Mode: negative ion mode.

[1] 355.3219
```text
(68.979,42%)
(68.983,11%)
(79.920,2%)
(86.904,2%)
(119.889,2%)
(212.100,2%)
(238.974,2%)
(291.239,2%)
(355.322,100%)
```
The ion is C22H43O3-. A better scan would help confirm this. It comes off at 10.0 min. CE 21.5.

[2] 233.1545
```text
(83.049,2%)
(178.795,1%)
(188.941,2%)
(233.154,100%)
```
Tentative composition C15H21O2-. Another ion of the same compound would help confirm this. It comes off at 10.2 min. CE 21.5.

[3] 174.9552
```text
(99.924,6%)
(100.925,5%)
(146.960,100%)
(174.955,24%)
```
Reads as inorganic or metal-containing ion. Confidence 0.80. It comes off at 10.2 min. CE 21.5.

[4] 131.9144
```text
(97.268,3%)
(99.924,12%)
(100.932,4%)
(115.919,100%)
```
Reads as inorganic or metal-containing ion. A better scan would help confirm this. Confidence 0.78. It comes off at 10.2 min. CE 21.5.

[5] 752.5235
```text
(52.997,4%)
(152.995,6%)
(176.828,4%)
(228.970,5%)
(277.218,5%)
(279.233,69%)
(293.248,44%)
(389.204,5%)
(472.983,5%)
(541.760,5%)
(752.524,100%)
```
Tentative composition C42H75NO8P-. It comes off at 10.2 min. CE 21.5.
Peaks:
152.995 C3H6O5P-
277.218 C18H29O2-
279.233 C18H31O2-
293.248 C19H33O2-
752.524 precursor

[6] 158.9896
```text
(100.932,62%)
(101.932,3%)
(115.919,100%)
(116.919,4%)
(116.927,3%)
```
Reads as inorganic or metal-containing ion. Confidence 0.80. The spectrum may be mixed. It comes off at 10.2 min. CE 21.5.

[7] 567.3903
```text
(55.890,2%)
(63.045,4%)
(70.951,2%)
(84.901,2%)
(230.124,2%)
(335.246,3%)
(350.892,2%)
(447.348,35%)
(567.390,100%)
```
Tentative composition C32H55O8-. Confidence 0.55. It comes off at 10.2 min. CE 21.5.
Peaks:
63.045 C2H7O2-
447.348 C28H47O4-
567.390 precursor

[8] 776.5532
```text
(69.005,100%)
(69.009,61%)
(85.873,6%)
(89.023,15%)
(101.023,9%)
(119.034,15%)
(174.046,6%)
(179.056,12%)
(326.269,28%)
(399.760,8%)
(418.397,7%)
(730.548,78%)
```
Tentative composition C41H78NO12-. Much of the strong signal is not assigned to this ion. It comes off at 10.2 min. CE 21.5.

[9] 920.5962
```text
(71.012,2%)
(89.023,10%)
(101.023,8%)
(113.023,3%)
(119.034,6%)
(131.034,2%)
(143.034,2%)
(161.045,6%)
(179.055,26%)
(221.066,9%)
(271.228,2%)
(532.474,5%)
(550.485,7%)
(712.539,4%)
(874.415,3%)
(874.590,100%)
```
Tentative composition C47H86NO16-. Confidence 0.69. It comes off at 10.3 min. CE 21.5.
Peaks:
161.045 C6H9O5-
179.055 C6H11O6-
221.066 C8H13O7-
532.474 C34H62NO3-
550.485 C34H64NO4-
874.590 C46H84NO14-

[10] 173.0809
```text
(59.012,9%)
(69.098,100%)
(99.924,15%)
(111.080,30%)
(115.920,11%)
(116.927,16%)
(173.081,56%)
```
Reads as inorganic or metal-containing ion. A better scan would help confirm this. Confidence 0.78. It comes off at 10.3 min. CE 21.5.

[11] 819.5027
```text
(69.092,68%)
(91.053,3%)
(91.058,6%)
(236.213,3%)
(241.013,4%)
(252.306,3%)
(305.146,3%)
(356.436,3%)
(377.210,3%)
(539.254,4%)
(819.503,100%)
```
Tentative composition C42H76O13P-. It comes off at 10.3 min. CE 21.5.

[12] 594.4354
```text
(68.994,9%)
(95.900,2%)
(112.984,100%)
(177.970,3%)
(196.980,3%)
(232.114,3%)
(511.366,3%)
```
Tentative composition C32H61NNaO7-. Another ion of the same compound would help confirm this. It comes off at 10.3 min. CE 21.5.

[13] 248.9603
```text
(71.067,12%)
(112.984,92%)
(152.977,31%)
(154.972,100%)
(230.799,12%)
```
Reads as inorganic or metal-containing ion. Confidence 0.80. It comes off at 10.3 min. CE 21.5.

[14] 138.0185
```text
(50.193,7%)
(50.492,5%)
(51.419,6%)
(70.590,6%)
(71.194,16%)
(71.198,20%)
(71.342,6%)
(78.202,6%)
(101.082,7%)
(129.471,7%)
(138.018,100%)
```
Reads as inorganic or metal-containing ion. A better scan would help confirm this. Confidence 0.78. It comes off at 10.4 min. CE 21.5.

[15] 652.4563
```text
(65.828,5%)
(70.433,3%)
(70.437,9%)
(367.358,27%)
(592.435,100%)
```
Probably LPC 24:0, C32H66NO7P, as [M+HCOO]-. Confidence 0.83. It comes off at 10.4 min. CE 21.5.
Peaks:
367.358 C24H47O2-
592.435 C31H63NO7P-

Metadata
Sample origin: Solanum lycopersicum
MS platform: Thermo Q Exactive Plus Orbitrap
Material: roots
Method: C30 reversed phase, negative mode
Extract: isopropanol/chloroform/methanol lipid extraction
Treatment: hypoxia (48 h waterlogging)
Strain: Moneymaker
Run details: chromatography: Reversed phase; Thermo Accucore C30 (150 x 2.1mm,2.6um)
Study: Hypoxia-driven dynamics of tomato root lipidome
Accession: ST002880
